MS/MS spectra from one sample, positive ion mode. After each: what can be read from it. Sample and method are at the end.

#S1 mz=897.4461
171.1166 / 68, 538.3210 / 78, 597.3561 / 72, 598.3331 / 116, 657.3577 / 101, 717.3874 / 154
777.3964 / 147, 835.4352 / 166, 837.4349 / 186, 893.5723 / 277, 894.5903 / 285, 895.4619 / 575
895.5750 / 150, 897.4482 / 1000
Tentative composition C43H70NaO18+. This scan alone may not settle the call. tR 6.6 min.

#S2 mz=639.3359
89.0594 / 76 [C4H9O2+], 119.0854 / 65 [C9H11+], 131.0860 / 67 [C10H11+], 133.0849 / 74, 227.2044 / 69, 257.2280 / 139
399.2556 / 68 [C18H39O9+], 459.2684 / 59 [C25H40NaO6+], 519.2947 / 89, 577.3302 / 89 [C30H50NaO9+], 579.3163 / 272, 580.3193 / 87
637.3550 / 324, 639.3355 / 1000 [C31H52NaO12+ (precursor)]
Tentative composition C31H52NaO12+. This scan alone may not settle the call. tR 6.5 min.

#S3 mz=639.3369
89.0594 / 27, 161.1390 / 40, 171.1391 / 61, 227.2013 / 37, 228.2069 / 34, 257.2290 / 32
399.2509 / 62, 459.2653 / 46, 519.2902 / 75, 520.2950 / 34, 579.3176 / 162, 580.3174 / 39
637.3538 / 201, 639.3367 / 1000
Tentative composition C31H52NaO12+. This scan alone may not settle the call. tR 6.6 min.

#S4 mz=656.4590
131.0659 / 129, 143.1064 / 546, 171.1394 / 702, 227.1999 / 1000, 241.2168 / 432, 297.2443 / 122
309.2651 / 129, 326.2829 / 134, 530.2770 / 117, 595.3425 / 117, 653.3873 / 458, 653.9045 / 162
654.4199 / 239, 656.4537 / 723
Tentative composition C32H66NO12+. This scan alone may not settle the call. tR 6.6 min.

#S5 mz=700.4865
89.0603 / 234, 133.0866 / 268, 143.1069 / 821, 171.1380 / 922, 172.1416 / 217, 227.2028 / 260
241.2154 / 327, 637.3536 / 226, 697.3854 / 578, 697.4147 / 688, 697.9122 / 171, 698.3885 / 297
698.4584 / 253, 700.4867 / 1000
Tentative composition C34H70NO13+. This scan alone may not settle the call. tR 6.6 min.

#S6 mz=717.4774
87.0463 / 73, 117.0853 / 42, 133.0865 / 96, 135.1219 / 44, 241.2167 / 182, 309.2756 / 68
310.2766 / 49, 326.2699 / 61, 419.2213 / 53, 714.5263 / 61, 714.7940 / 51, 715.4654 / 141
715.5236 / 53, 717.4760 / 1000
Tentative composition C38H69O12+. This scan alone may not settle the call. tR 6.6 min.

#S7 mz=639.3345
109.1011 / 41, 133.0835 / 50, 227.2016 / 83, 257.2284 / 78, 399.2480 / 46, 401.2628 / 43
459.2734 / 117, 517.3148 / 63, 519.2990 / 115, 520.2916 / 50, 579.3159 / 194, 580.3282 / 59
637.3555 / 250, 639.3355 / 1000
Tentative composition C31H52NaO12+. This scan alone may not settle the call. tR 6.5 min.

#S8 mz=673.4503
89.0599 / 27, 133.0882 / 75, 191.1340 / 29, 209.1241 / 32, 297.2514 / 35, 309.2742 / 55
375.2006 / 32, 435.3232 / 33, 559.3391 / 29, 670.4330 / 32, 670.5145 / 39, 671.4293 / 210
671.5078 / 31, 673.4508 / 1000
Tentative composition C36H65O11+. This scan alone may not settle the call. tR 6.5 min.

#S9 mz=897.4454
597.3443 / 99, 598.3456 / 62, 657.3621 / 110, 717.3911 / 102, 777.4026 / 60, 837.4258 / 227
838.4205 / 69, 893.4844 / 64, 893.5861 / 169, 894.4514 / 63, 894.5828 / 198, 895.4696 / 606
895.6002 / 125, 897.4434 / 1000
Tentative composition C43H70NaO18+. This scan alone may not settle the call. tR 6.6 min.

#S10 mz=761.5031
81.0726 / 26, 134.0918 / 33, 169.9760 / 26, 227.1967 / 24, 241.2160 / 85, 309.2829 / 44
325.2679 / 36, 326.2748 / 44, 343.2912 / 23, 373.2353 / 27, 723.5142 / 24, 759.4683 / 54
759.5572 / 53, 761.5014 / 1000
Tentative composition C40H73O13+. This scan alone may not settle the call. tR 6.5 min.

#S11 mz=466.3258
135.1167 / 81 [C10H15+], 205.1961 / 214, 227.2013 / 186 [C14H27O2+], 288.3237 / 96, 294.3168 / 589 [C20H40N+], 312.3248 / 162 [C20H42NO+]
405.2655 / 101, 407.2426 / 276, 408.2410 / 88, 448.3201 / 175 [C23H47NO5P+], 463.3114 / 279, 464.2650 / 96
464.3025 / 200, 466.3309 / 1000 [C23H49NO6P+ (precursor)]
A weak lead: LPE O-18:1, C23H48NO6P, [M+H]+. This scan alone may not settle the call. tR 6.6 min.

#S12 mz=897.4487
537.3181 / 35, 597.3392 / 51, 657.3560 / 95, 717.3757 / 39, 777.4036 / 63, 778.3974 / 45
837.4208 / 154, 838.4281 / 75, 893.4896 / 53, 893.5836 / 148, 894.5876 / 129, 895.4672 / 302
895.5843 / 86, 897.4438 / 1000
Tentative composition C43H70NaO18+. This scan alone may not settle the call. tR 6.6 min.

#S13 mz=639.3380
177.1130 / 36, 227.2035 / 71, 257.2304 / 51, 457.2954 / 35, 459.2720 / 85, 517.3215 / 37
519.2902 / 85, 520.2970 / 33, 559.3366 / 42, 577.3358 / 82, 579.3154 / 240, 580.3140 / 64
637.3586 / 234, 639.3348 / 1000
Tentative composition C31H52NaO12+. This scan alone may not settle the call. tR 6.5 min.

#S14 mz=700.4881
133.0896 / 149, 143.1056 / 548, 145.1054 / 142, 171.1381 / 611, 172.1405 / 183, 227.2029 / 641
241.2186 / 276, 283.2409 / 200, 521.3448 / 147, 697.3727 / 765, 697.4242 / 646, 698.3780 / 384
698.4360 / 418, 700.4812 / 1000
By mass alone: 171.1381 C10H19O2+. No formula scored well. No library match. tR 6.6 min.

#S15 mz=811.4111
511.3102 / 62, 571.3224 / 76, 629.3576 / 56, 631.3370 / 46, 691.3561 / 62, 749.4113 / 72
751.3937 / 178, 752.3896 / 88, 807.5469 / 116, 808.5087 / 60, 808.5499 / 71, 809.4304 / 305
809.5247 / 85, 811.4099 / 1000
Tentative composition C39H64NaO16+. This scan alone may not settle the call. tR 6.5 min.

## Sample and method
Sample origin: Homo sapiens
Acquired on: maXis impact HD
Study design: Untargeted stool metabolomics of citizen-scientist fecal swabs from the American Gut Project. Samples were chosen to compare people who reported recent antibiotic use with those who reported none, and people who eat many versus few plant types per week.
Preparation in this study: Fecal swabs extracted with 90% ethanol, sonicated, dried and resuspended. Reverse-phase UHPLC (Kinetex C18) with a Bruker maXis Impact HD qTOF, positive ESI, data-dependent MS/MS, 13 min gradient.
Extract: 90% ethanol-water
Method: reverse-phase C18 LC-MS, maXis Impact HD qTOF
Material: stool (fecal swab)
Data set: American Gut Phase 1 - Metabolomics
Tags: human, stool, fecal, metabolome
